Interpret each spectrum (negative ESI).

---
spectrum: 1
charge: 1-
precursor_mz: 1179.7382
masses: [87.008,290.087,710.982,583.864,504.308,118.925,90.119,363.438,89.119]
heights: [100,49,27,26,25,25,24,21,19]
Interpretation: [M-H]- of C59H108N2O21; a weak lead is GM3 d18:1/18:0, CCCCCCCCCCCCCC=CC(O)C(COC1OC(CO)C(OC2OC(CO)C(O)C(OC3(C(=O)O)CC(O)C(NC(C)=O)C(C(O)C(O)CO)O3)C2O)C(O)C1O)NC(=O)CCCCCCCCCCCCCCCCC or something close to it. tR 934 s. CE 30.

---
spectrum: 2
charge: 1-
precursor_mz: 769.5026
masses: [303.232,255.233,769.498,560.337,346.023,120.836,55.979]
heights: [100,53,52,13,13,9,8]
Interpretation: Best ion formula, uncertain: C42H74O10P-. tR 916 s. CE 30.
Peaks: 769.498 C42H74O10P- (precursor); 303.232 C20H31O2-; 255.233 C16H31O2-

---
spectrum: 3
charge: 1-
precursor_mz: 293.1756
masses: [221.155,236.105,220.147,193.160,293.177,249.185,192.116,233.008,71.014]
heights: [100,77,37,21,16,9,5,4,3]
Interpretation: [M-H]- of C17H26O4; probably CC(C)(C)C1=CC(O)(CCC(=O)O)C=C(C(C)(C)C)C1=O or a near isomer. Class: Prenol lipids. tR 926 s. CE 30.
Possible structures for C17H26O4 [M-H]- (probability): 0.44 CC(C)(C)C1=CC(O)(CCC(=O)O)C=C(C(C)(C)C)C1=O; 0.56 none of these
Peaks: 293.177 C17H25O4- (precursor); 249.185 C16H25O2-; 236.105 C13H16O4-•; 221.155 C14H21O2-; 220.147 C14H20O2-•; 193.160 C13H21O-

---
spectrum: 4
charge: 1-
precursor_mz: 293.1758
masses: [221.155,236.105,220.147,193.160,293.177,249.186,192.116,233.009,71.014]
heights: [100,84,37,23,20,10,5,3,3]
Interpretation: [M-H]- of C17H26O4; probably CC(C)(C)C1=CC(O)(CCC(=O)O)C=C(C(C)(C)C)C1=O or a near isomer. Class: Prenol lipids. tR 948 s. CE 30.
Possible structures for C17H26O4 [M-H]- (probability): 0.44 CC(C)(C)C1=CC(O)(CCC(=O)O)C=C(C(C)(C)C)C1=O; 0.56 none of these
Peaks: 293.177 C17H25O4- (precursor); 249.186 C16H25O2-; 236.105 C13H16O4-•; 221.155 C14H21O2-; 220.147 C14H20O2-•; 193.160 C13H21O-

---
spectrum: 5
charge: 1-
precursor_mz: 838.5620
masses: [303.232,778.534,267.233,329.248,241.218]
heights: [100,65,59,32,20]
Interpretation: Composition C46H81NO10P-; not identified further. tR 933 s. CE 30.

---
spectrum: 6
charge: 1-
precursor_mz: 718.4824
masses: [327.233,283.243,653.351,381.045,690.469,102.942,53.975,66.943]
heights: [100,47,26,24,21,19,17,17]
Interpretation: Ion C41H69NO7P-, likely [M-H]- of C41H70NO7P; structure open. tR 929 s. CE 30.
Peaks: 327.233 C22H31O2-; 283.243 C21H31-

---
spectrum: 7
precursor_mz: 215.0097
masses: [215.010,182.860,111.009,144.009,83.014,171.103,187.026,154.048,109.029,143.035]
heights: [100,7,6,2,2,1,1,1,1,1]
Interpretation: Best ion formula, uncertain: C10H3N2O4-. tR 897 s. CE 30.

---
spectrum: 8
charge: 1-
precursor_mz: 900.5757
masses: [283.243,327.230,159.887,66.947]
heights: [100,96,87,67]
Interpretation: Probably PC 42:9, C50H82NO8P, as [M+HCOO]-. tR 910 s. CE 30.
Peaks: 327.230 C15H36O5P-; 283.243 C21H31-

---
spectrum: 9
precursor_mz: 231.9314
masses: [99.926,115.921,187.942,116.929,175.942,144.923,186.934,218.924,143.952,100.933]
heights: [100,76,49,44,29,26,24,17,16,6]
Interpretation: Likely inorganic or metal-containing ion. tR 928 s. CE 30.

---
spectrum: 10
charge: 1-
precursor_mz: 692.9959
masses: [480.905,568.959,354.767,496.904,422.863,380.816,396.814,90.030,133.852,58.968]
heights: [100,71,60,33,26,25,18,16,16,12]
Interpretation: Likely inorganic or metal-containing ion. tR 905 s. CE 30.

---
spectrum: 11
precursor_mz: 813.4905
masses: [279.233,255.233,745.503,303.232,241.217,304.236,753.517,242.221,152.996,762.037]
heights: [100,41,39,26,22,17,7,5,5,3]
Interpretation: Best ion formula, uncertain: C41H75NaO12P-. tR 925 s. CE 30.
Peaks: 745.503 C40H74O10P-; 279.233 C18H31O2-; 255.233 C16H31O2-; 241.217 C15H29O2-

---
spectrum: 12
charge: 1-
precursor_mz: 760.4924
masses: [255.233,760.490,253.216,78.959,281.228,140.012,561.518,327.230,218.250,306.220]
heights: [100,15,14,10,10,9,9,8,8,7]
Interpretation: Best ion formula, uncertain: C43H71NO8P-. tR 921 s. CE 30.
Peaks: 760.490 C43H71NO8P- (precursor); 327.230 C15H36O5P-; 306.220 C15H33NO3P-; 281.228 C21H29-; 255.233 C16H31O2-; 253.216 C16H29O2-; 140.012 C2H7NO4P-; 78.959 O3P-

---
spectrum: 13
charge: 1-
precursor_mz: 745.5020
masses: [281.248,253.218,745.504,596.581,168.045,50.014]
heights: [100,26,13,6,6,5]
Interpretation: Ion C40H74O10P-, likely [M-H]- of C40H75O10P; structure open. Class: Glycerophospholipids. tR 896 s. CE 30.
Peaks: 745.504 C40H74O10P- (precursor); 281.248 C18H33O2-; 253.218 C16H29O2-

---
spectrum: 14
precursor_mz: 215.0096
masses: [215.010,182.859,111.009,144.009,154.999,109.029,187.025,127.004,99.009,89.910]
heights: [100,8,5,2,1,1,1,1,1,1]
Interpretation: Best ion formula, uncertain: C10H3N2O4-. tR 909 s. CE 30.

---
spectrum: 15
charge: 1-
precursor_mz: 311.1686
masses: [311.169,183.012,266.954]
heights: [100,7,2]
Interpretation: [M-H]- of C17H28O3S; probably C11-LAS, CCCCCCC(CCCC)c1ccc(S(=O)(=O)O)cc1 or a near isomer. This scan alone may not settle the call. tR 906 s. CE 30.
Possible structures for C17H28O3S [M-H]- (probability): 0.25 C11-LAS, CCCCCCC(CCCC)c1ccc(S(=O)(=O)O)cc1; 0.12 4-undecan-3-ylbenzenesulfonic acid, CCCCCCCCC(CC)c1ccc(S(=O)(=O)O)cc1; 0.05 4-undecylbenzenesulfonic acid, CCCCCCCCCCCc1ccc(S(=O)(=O)O)cc1; 0.58 none of these
Peaks: 311.169 C17H27O3S- (precursor); 183.012 C8H7O3S-

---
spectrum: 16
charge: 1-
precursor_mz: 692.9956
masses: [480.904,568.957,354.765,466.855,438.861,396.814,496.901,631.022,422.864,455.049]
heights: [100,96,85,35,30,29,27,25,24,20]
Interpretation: Likely inorganic or metal-containing ion. tR 947 s. CE 30.

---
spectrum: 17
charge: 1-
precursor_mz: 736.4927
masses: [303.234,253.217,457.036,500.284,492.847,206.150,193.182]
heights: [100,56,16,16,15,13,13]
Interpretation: Probably PE 36:5, C41H72NO8P, as [M-H]-. tR 940 s. CE 30.
Peaks: 253.217 C16H29O2-

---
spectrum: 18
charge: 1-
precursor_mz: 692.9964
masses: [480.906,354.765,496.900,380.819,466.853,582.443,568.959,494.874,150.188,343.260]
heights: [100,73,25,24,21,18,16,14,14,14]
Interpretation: Likely inorganic or metal-containing ion. tR 926 s. CE 30.

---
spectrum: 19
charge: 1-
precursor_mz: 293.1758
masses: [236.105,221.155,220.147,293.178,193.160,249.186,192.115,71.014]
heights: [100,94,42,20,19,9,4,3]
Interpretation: [M-H]- of C17H26O4; probably CC(C)(C)C1=CC(O)(CCC(=O)O)C=C(C(C)(C)C)C1=O or a near isomer. Class: Prenol lipids. tR 916 s. CE 30.
Possible structures for C17H26O4 [M-H]- (probability): 0.44 CC(C)(C)C1=CC(O)(CCC(=O)O)C=C(C(C)(C)C)C1=O; 0.56 none of these
Peaks: 293.178 C17H25O4- (precursor); 249.186 C16H25O2-; 236.105 C13H16O4-•; 221.155 C14H21O2-; 220.147 C14H20O2-•; 193.160 C13H21O-

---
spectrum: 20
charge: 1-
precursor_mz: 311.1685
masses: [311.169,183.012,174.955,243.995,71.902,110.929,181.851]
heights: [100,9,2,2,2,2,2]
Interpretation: Best ion formula, uncertain: C17H27O3S-. tR 927 s. CE 30.

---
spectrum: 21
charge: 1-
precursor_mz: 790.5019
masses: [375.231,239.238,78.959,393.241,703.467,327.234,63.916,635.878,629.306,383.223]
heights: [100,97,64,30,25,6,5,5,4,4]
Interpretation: A weak lead: PS O-38:7, C44H74NO9P, [M-H]-. tR 918 s. CE 30.
Peaks: 393.241 C19H38O6P-; 383.223 C24H31O4-; 375.231 C19H36O5P-; 239.238 C16H31O-; 78.959 O3P-

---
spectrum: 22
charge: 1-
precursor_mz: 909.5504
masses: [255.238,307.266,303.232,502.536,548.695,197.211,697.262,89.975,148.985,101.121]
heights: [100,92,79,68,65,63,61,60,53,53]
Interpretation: Best ion formula, uncertain: C49H82O13P-. Much of the strong signal is not assigned to this ion. tR 910 s. CE 30.

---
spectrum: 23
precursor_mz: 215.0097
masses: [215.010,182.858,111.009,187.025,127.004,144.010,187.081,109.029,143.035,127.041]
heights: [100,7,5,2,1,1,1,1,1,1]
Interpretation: Best ion formula, uncertain: C10H3N2O4-. tR 931 s. CE 30.

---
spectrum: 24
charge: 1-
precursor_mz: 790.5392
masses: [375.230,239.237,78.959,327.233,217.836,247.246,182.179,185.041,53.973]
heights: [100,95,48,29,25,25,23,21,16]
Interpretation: A weak lead: PE O-40:7;O, C45H78NO8P, [M-H]-. tR 933 s. CE 30.
Peaks: 375.230 C19H36O5P-; 327.233 C22H31O2-; 239.237 C16H31O-; 78.959 O3P-

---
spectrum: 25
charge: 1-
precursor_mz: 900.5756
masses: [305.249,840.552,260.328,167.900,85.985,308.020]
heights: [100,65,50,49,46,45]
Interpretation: Probably PC 42:9, C50H82NO8P, as [M+HCOO]-. tR 931 s. CE 30.
Peaks: 840.552 C49H79NO8P-; 305.249 C20H33O2-

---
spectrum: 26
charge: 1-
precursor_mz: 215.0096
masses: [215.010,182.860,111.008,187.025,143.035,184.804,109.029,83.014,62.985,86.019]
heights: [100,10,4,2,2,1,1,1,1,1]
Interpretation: Best ion formula, uncertain: C10H3N2O4-. tR 943 s. CE 30.

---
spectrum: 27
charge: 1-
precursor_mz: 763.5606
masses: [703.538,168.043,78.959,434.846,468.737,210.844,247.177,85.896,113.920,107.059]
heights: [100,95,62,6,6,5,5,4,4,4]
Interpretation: Ion C40H80N2O9P-, likely [M+HCOO]- of C39H79N2O7P; structure open. tR 928 s. CE 30.
Peaks: 703.538 C38H76N2O7P-; 168.043 C4H11NO4P-; 78.959 O3P-

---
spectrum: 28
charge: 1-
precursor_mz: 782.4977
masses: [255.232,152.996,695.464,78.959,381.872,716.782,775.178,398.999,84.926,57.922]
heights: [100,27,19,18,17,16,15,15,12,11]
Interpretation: Composition C42H73NO10P-; not identified further. tR 901 s. CE 30.

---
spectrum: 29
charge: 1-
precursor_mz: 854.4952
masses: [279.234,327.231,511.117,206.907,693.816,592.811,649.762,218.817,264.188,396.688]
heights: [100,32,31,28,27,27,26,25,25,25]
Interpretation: Best ion formula, uncertain: C46H74NNaO10P-. This ion alone may not settle the call. Much of the strong signal is not assigned to this ion. tR 942 s. CE 30.

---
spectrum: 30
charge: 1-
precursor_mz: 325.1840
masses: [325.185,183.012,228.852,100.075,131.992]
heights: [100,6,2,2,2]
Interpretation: Best ion formula, uncertain: C18H29O3S-. tR 934 s. CE 30.
Possible structures for C18H30O3S [M-H]- (probability): 0.30 Dodecylbenzenesulfonic acid, CCCCCCCCCCCCc1ccc(S(=O)(=O)O)cc1; 0.70 none of these
Peaks: 325.185 C18H29O3S- (precursor); 183.012 C8H7O3S-

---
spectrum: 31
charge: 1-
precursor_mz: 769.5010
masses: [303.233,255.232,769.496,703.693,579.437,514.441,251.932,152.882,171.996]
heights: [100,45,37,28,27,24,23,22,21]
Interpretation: Ion C42H74O10P-, likely [M-H]- of C42H75O10P; structure open. Class: Glycerophospholipids. This scan alone may not settle the call. tR 895 s. CE 30.
Peaks: 769.496 C42H74O10P- (precursor); 303.233 C20H31O2-; 255.232 C16H31O2-

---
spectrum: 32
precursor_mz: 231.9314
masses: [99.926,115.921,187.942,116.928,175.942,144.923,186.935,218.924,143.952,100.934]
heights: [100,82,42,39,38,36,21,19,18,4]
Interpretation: Likely inorganic or metal-containing ion. tR 907 s. CE 30.

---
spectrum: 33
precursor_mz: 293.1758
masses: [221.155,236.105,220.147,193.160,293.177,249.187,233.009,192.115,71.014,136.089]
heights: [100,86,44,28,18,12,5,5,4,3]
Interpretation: [M-H]- of C17H26O4; probably CC(C)(C)C1=CC(O)(CCC(=O)O)C=C(C(C)(C)C)C1=O or a near isomer. Class: Prenol lipids. tR 895 s. CE 30.
Possible structures for C17H26O4 [M-H]- (probability): 0.44 CC(C)(C)C1=CC(O)(CCC(=O)O)C=C(C(C)(C)C)C1=O; 0.56 none of these
Peaks: 293.177 C17H25O4- (precursor); 249.187 C16H25O2-; 236.105 C13H16O4-•; 221.155 C14H21O2-; 220.147 C14H20O2-•; 193.160 C13H21O-

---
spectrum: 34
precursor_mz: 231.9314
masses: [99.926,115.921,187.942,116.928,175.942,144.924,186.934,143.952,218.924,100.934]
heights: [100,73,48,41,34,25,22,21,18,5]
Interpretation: Likely inorganic or metal-containing ion. tR 917 s. CE 30.

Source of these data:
Acquired on: Thermo Q Exactive Orbitrap
Preparation in this study: Heart tissue (15 mg) extracted with 90% isopropanol, dried, reconstituted in acetonitrile/isopropanol/water with Splash Lipidomix standards. C18 reversed-phase UHPLC, Q Exactive Orbitrap, data-dependent MS/MS, positive and negative mode in separate runs.
Run type: pooled QC
Method: negative mode
Run details: genotype: WT; chromatography: Reversed phase; Imtakt Cadenza CD-C18 (150 x 2.1mm, 3um); sample source: Heart
Project: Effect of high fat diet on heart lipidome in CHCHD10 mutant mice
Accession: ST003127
